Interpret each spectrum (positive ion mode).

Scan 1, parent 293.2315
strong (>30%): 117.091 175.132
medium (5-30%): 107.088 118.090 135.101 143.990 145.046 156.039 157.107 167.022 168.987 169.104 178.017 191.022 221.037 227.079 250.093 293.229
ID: Ion formula C15H33O5+; adduct and structure open. This scan alone may not settle the call. RT 274 s.

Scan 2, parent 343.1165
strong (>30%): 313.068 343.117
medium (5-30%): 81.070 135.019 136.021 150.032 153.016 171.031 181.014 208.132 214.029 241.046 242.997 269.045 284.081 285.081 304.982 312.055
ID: [M+H]+ of C19H18O6; a weak lead is 6-Demethoxytangeretin, COc1ccc(-c2cc(=O)c3c(OC)cc(OC)c(OC)c3o2)cc1 or something close to it. RT 289 s.
Peaks:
- 81.070: C6H9+
- 181.014: C8H5O5+
- 269.045: C15H9O5+
- 313.068: C17H13O6+
- 343.117: C19H19O6+ (precursor)
Chance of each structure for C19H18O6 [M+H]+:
- 6-Demethoxytangeretin, COc1ccc(-c2cc(=O)c3c(OC)cc(OC)c(OC)c3o2)cc1, p=0.42
- Scutellarein tetramethyl ether, COc1ccc(-c2cc(=O)c3c(OC)c(OC)c(OC)cc3o2)cc1, p=0.04
- something else, p=0.54

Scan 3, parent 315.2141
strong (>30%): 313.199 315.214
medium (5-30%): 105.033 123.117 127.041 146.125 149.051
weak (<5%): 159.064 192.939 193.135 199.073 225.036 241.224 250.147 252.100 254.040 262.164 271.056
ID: Ion formula probably C15H32NaO5+. This ion alone may not settle the call. RT 278 s.

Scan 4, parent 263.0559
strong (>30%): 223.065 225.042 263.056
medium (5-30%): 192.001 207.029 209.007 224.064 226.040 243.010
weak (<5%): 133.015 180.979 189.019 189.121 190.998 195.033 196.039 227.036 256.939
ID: Reads as siloxane background ion. RT 287 s.

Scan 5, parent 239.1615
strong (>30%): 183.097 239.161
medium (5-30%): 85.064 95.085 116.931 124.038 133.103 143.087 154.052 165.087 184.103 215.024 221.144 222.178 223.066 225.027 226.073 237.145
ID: No confident formula. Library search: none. RT 304 s.

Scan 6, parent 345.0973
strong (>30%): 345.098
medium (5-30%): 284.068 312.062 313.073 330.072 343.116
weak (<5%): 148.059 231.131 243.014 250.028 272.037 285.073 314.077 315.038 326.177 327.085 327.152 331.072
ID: Ion formula C18H17O7+; adduct and structure open. This scan alone may not settle the call. RT 296 s.

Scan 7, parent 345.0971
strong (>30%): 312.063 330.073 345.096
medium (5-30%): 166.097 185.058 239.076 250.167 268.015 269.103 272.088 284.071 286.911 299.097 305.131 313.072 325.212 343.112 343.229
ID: Likely formula C18H16O7 ([M+H]+, ion C18H17O7+). RT 297 s.

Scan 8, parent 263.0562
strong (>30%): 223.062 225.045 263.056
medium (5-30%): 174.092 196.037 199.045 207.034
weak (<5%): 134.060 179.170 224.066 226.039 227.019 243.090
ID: Reads as siloxane background ion. RT 285 s.

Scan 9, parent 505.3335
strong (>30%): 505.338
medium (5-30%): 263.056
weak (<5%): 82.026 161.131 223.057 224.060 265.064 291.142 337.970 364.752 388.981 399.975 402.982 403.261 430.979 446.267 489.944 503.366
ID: Ion formula probably C24H50NaO9+. This ion alone may not settle the call. RT 285 s.

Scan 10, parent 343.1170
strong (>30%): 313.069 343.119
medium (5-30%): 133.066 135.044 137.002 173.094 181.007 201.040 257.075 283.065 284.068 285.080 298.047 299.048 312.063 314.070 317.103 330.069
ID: Likely formula C19H18O6 ([M+H]+, ion C19H19O6+). This scan alone may not settle the call. RT 292 s.
Peaks:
- 135.044: C8H7O2+
- 201.040: C8H9O6+
- 313.069: C17H13O6+
- 317.103: C17H17O6+
- 343.119: C19H19O6+ (precursor)

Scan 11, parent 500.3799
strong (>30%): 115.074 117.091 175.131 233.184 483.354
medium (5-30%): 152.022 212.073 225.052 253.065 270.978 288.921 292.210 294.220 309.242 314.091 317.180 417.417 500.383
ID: Ion formula C24H54NO9+; adduct and structure open. This scan alone may not settle the call. RT 292 s.

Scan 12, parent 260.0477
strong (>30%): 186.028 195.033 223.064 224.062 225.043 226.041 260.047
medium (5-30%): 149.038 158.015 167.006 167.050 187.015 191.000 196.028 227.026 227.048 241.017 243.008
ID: Ion formula probably C12H10N3O2S+. This scan alone may not settle the call. RT 287 s.

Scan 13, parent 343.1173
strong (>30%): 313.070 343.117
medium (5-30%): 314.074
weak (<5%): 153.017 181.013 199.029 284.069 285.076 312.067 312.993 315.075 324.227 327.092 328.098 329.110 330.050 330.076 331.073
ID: Likely formula C19H18O6 ([M+H]+, ion C19H19O6+). This scan alone may not settle the call. RT 294 s.
Peaks:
- 153.017: C7H5O4+
- 181.013: C8H5O5+
- 285.076: C16H13O5+
- 313.070: C17H13O6+
- 343.117: C19H19O6+ (precursor)

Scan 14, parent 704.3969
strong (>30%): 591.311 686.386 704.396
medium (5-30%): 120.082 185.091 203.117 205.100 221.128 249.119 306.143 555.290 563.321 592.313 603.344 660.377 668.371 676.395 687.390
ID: Likely formula C34H53N7O9 ([M+H]+, ion C34H54N7O9+). RT 269 s.
Peaks:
- 185.091: C8H13N2O3+
- 203.117: C12H15N2O+
- 205.100: C16H13+
- 221.128: C12H17N2O2+
- 249.119: C8H17N4O5+
- 603.344: C30H47N6O7+
- 668.371: C34H50N7O7+
- 686.386: C34H52N7O8+
- 704.396: C34H54N7O9+ (precursor)

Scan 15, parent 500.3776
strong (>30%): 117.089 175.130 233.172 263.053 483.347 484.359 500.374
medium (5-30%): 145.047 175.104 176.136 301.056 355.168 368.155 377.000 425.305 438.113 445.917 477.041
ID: Ion formula probably C24H54NO9+. This scan alone may not settle the call. Much of the strong signal is not assigned to this ion. RT 288 s.

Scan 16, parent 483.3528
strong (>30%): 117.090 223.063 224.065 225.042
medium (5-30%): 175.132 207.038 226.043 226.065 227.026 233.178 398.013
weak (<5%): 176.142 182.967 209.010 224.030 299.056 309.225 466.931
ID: Reads as siloxane background ion. RT 288 s.

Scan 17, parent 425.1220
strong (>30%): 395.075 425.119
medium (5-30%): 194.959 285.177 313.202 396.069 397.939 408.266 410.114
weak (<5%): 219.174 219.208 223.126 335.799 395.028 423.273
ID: Ion formula C21H22NaO8+; adduct and structure open. This scan alone may not settle the call. RT 310 s.

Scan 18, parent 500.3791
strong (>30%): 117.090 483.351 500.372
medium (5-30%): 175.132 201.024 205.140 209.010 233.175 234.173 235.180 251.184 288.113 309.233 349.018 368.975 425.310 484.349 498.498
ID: Neutral losses: NH3 to 483.351. No confident formula. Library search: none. RT 290 s.

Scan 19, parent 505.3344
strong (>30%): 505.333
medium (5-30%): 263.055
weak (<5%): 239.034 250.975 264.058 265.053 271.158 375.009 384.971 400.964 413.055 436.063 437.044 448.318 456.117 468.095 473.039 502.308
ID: Ion formula probably C24H50NaO9+. This ion alone may not settle the call. RT 286 s.

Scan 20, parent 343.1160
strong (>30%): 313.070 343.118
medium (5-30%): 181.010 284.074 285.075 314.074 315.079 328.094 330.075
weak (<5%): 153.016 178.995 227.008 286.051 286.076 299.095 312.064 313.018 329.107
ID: [M+H]+ of C19H18O6; a weak lead is 6-Demethoxytangeretin, COc1ccc(-c2cc(=O)c3c(OC)cc(OC)c(OC)c3o2)cc1 or something close to it. This scan alone may not settle the call. RT 293 s.
Peaks:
- 285.075: C16H13O5+
- 313.070: C17H13O6+
- 343.118: C19H19O6+ (precursor)
Chance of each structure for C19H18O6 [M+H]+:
- 6-Demethoxytangeretin, COc1ccc(-c2cc(=O)c3c(OC)cc(OC)c(OC)c3o2)cc1, p=0.39
- Scutellarein tetramethyl ether, COc1ccc(-c2cc(=O)c3c(OC)c(OC)c(OC)cc3o2)cc1, p=0.04
- something else, p=0.57

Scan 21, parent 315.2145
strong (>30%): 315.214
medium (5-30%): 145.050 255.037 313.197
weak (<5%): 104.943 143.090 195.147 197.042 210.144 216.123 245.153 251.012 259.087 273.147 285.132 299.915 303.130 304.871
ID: Ion formula C15H32NaO5+; adduct and structure open. This ion alone may not settle the call. RT 277 s.

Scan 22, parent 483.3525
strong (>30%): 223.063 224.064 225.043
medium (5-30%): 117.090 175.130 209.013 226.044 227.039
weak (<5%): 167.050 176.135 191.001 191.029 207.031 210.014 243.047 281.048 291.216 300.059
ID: Reads as siloxane background ion. RT 286 s.

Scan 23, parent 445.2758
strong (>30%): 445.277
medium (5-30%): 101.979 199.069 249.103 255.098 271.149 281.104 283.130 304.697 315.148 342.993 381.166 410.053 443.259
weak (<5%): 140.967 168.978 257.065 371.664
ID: Ion formula probably C21H42NaO8+. This ion alone may not settle the call. RT 267 s.

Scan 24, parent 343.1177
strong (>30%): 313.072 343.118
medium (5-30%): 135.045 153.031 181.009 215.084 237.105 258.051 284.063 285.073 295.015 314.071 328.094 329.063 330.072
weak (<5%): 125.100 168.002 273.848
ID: Likely formula C19H18O6 ([M+H]+, ion C19H19O6+). RT 291 s.
Peaks:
- 215.084: C17H11+
- 285.073: C16H13O5+
- 313.072: C17H13O6+
- 343.118: C19H19O6+ (precursor)

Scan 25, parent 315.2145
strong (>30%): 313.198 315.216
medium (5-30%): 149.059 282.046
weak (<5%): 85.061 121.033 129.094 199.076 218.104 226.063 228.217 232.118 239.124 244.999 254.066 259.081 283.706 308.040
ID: Ion formula probably C15H32NaO5+. This ion alone may not settle the call. RT 279 s.

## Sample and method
Organism or sample type: Citrus sinensis
MS platform: maXis 4G
Material: leaf
Extract: ethanol
Strain: Valencia orange
Title: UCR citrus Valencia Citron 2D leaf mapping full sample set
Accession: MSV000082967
